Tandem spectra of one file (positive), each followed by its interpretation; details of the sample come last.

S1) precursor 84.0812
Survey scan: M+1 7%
pic 84.0812 / 100.0 C5H10N+ precursor;
pic 61.7951 / 4.7;
pic 56.0501 / 30.7 C3H6N+ (loss of C2H4);
pic 55.8885 / 4.4
What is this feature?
Ion formula C5H10N+; adduct and structure open. This scan alone may not settle the call. tR 3.6 min. CE 57.
Candidates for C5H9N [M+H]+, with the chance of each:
Pentanenitrile, CCCCC#N 0.14
2-Methylbutyronitrile, CCC(C)C#N 0.06
other 0.80

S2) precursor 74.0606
pic 74.0606 / 100.0 C3H8NO+ precursor;
pic 67.6550 / 8.8;
pic 57.0706 / 24.1;
pic 57.0340 / 27.0 C3H5O+ (loss of NH3);
pic 56.0500 / 77.9 C3H6N+ (loss of H2O);
pic 51.8042 / 7.6
Identity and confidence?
Best ion formula, uncertain: C3H8NO+. The spectrum may be mixed. tR 3.6 min. CE 57.
Candidates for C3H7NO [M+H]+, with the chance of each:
2-aminoprop-2-en-1-ol, C=C(N)CO 0.15
N-Methylacetamide, CNC(C)=O 0.11
Propanamide, CCC(N)=O 0.09
3-aminoprop-2-en-1-ol, NC=CCO 0.08
Aminoacetone, CC(=O)CN 0.07
other 0.50

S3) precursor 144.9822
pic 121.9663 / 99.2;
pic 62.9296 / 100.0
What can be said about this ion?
Likely inorganic or metal-containing ion. tR 3.6 min. CE 57.

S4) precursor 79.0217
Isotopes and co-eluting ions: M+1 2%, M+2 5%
pic 79.0217 / 97.7 C2H7OS+ precursor;
pic 63.9983 / 100.0;
pic 62.9905 / 3.8;
pic 62.0191 / 6.2;
pic 61.0112 / 23.0 C2H5S+ (loss of H2O)
What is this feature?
Dimethyl sulfoxide, C[S+](C)[O-]; C2H6OS, [M+H]+. No standard was run. tR 3.7 min. CE 57.
Candidates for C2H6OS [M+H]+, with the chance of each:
Dimethyl sulfoxide, C[S+](C)[O-] 0.90
other 0.10

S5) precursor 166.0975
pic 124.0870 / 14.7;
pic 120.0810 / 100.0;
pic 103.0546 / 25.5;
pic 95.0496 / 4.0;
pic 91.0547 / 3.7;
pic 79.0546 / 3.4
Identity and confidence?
Ion C8H12N3O+, likely [M+H]+ of C8H11N3O; structure open. The spectrum may be mixed. tR 3.7 min. CE 57.

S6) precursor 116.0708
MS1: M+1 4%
pic 116.0712 / 14.6 C5H10NO2+ precursor;
pic 74.0970 / 3.2;
pic 70.0657 / 100.0 C4H8N+ (loss of CH2O2)
Identity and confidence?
Ion C5H10NO2+, likely [M+H]+ of C5H9NO2; structure open. Likely class: Carboxylic acids and derivatives. tR 3.7 min. CE 57.
Candidates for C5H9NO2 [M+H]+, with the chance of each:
Proline, O=C(O)C1CCCN1 0.41
other 0.59

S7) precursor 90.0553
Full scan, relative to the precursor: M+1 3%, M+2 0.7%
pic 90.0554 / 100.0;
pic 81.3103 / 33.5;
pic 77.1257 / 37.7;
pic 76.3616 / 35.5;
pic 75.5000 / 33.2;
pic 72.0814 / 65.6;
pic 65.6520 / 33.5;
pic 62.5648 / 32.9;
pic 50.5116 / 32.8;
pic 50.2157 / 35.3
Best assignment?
Ion formula C3H8NO2+; adduct and structure open. This scan alone may not settle the call. Much of the strong signal is not assigned to this ion. tR 3.7 min. CE 57.

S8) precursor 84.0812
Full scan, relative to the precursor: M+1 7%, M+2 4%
pic 84.0812 / 100.0 C5H10N+ precursor;
pic 81.5112 / 5.5;
pic 76.2567 / 5.8;
pic 59.8282 / 5.7;
pic 56.0501 / 40.7 C3H6N+ (loss of C2H4);
pic 53.8546 / 5.9
Best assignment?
Ion formula C5H10N+; adduct and structure open. This scan alone may not settle the call. tR 3.7 min. CE 57.
Candidates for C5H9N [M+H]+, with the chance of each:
Pentanenitrile, CCCCC#N 0.14
2-Methylbutyronitrile, CCC(C)C#N 0.06
other 0.80

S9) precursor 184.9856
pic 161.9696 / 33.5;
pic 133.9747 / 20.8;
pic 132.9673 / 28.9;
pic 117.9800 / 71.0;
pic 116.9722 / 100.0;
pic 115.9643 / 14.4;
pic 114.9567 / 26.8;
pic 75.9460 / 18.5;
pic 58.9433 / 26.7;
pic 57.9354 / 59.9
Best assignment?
Likely inorganic or metal-containing ion. tR 3.7 min. CE 57.

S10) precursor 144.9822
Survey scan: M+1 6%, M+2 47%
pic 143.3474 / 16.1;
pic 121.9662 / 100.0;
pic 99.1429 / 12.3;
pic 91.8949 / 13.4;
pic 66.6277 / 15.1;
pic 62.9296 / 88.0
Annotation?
Likely inorganic or metal-containing ion. This scan alone may not settle the call. tR 3.7 min. CE 57.

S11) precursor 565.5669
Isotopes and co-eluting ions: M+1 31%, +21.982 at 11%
pic 565.5671 / 53.6 C36H73N2O2+ precursor;
pic 418.2326 / 8.8;
pic 327.3374 / 45.4 C20H43N2O+;
pic 310.3105 / 93.0 C20H40NO+;
pic 309.3269 / 34.6 C20H41N2+;
pic 299.3046 / 42.4;
pic 282.2788 / 100.0;
pic 281.2958 / 33.2 C18H37N2+;
pic 266.7940 / 8.9;
pic 57.0705 / 10.2 C4H9+
Identity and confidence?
Ion formula C36H73N2O2+; adduct and structure open. tR 3.7 min. CE 57.

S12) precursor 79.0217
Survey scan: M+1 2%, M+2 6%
pic 79.0217 / 97.5 C2H7OS+ precursor;
pic 63.9983 / 100.0;
pic 62.9906 / 3.3;
pic 62.0190 / 7.7;
pic 61.0112 / 24.0 C2H5S+ (loss of H2O)
Identity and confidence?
Dimethyl sulfoxide, C[S+](C)[O-]; C2H6OS, [M+H]+. No standard was run. tR 3.7 min. CE 57.
Candidates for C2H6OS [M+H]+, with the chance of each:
Dimethyl sulfoxide, C[S+](C)[O-] 0.90
other 0.10

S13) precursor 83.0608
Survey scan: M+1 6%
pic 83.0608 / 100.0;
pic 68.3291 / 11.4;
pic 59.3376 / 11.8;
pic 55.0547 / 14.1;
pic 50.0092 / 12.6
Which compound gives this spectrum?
Ion formula C4H7N2+; adduct and structure open. This scan alone may not settle the call. tR 3.7 min. CE 57.

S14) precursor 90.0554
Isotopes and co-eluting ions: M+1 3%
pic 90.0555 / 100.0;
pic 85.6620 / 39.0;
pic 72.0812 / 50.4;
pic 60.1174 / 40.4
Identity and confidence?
Ion formula C3H8NO2+; adduct and structure open. This scan alone may not settle the call. Much of the strong signal is not assigned to this ion. tR 3.8 min. CE 57.

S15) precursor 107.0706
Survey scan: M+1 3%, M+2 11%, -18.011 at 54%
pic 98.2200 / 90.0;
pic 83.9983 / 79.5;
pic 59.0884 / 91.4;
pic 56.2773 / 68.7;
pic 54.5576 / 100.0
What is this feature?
Ion formula C4H11O3+; adduct and structure open. May be an in-source fragment. Much of the strong signal is not assigned to this ion. tR 3.8 min. CE 57.

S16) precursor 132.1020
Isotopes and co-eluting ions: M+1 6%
pic 86.0969 / 100.0 C5H12N+ (loss of CH2O2);
pic 69.0703 / 6.2 C5H9+ (loss of CH5NO2)
Which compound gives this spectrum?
Ion C6H14NO2+, likely [M+H]+ of C6H13NO2; structure open. tR 3.8 min. CE 57.
Candidates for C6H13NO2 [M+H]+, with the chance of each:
Leucine, CC(C)CC(N)C(=O)O 0.36
Isoleucine, CCC(C)C(N)C(=O)O 0.07
Norleucine, CCCCC(N)C(=O)O 0.03
other 0.54

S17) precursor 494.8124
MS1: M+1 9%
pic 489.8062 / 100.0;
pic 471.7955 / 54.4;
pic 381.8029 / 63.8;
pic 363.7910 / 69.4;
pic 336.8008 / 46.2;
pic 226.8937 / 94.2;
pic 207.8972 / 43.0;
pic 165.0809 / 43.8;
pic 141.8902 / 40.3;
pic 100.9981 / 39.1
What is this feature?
Likely inorganic or metal-containing ion. tR 3.8 min. CE 57.

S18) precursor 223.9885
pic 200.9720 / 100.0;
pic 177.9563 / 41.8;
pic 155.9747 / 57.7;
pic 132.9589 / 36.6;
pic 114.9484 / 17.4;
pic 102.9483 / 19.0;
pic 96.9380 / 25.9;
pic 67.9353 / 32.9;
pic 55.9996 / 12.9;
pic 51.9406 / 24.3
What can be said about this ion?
Likely inorganic or metal-containing ion. tR 3.8 min. CE 57.

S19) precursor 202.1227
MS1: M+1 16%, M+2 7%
pic 202.1228 / 100.0 C13H16NO+ precursor;
pic 174.0915 / 68.0 C11H12NO+ (loss of C2H4);
pic 159.0683 / 8.8 C10H9NO+•;
pic 145.0886 / 10.1 C10H11N+•;
pic 132.9681 / 13.3;
pic 131.0733 / 10.9 C9H9N+•;
pic 114.9568 / 7.3;
pic 73.9303 / 8.4;
pic 72.9377 / 7.3;
pic 57.9354 / 7.9
What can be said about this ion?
Tentatively 6-ethoxy-2,4-dimethylquinoline, CCOc1ccc2nc(C)cc(C)c2c1 (C13H15NO, [M+H]+). tR 3.8 min. CE 57.
Candidates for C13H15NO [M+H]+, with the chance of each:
6-ethoxy-2,4-dimethylquinoline, CCOc1ccc2nc(C)cc(C)c2c1 0.63
other 0.37

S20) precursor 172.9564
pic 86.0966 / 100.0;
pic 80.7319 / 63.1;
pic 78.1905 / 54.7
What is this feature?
Likely inorganic or metal-containing ion. This scan alone may not settle the call. tR 3.8 min. CE 57.

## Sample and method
Acquired on: Thermo Q Exactive HF hybrid Orbitrap
Run type: blank
Data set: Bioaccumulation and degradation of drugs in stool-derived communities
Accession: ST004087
